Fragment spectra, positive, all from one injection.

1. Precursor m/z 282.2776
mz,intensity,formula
95.0850,6,C7H11+
97.1007,10,C7H13+
111.1164,8,C8H15+
114.0910,8,C6H12NO+
128.1067,6,C7H14NO+
135.1165,7,C10H15+
149.1321,8,C11H17+
247.2414,26,C18H31+ (loss of H2O + NH3)
265.2520,23,C18H33O+ (loss of NH3)
282.2782,100,C18H36NO+ (precursor)
Result: Tentatively the lipid FA 18:1 amide (C18H35NO, [M+H]+). tR 21.5 min.

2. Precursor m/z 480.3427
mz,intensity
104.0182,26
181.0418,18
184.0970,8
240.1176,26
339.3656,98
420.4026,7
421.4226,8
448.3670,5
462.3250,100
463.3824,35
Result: The ion is C24H51NO6P+. This scan alone may not settle the call. tR 21.5 min.

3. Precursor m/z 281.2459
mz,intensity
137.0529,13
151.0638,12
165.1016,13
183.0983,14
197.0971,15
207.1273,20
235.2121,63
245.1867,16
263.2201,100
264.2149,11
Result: The ion is C18H33O2+. This scan alone may not settle the call. Some main peaks are unassigned, so the spectrum may be mixed. tR 21.9 min.

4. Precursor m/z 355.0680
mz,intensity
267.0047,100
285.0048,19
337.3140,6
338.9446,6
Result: Reads as siloxane background ion. This scan alone may not settle the call. tR 21.9 min.

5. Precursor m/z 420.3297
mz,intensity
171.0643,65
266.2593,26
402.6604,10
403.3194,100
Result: Best ion formula, uncertain: C22H46NO6+. This scan alone may not settle the call. Some main peaks are unassigned, so the spectrum may be mixed. tR 21.9 min.

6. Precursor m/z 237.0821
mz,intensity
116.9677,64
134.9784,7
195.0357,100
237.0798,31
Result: Likely calcium adduct ion: CaC8H21O3S+. tR 22.2 min.

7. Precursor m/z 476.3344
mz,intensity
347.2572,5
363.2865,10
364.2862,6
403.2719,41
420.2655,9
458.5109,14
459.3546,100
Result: Best ion formula, uncertain: C28H46NO5+. This scan alone may not settle the call. Some main peaks are unassigned, so the spectrum may be mixed. tR 22.2 min.

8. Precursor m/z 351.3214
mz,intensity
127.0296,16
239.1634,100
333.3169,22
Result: Best ion formula, uncertain: C19H39N6+. This scan alone may not settle the call. Some main peaks are unassigned, so the spectrum may be mixed. tR 22.3 min.

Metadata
Species: Homo sapiens
Mass spectrometer: LTQ Orbitrap Velos
Time: 0 hours
Method: lipidomics, positive mode
Treatment: MERS-CoV delta35 mutant infection
Material: Calu-3 2B4 cells
Study: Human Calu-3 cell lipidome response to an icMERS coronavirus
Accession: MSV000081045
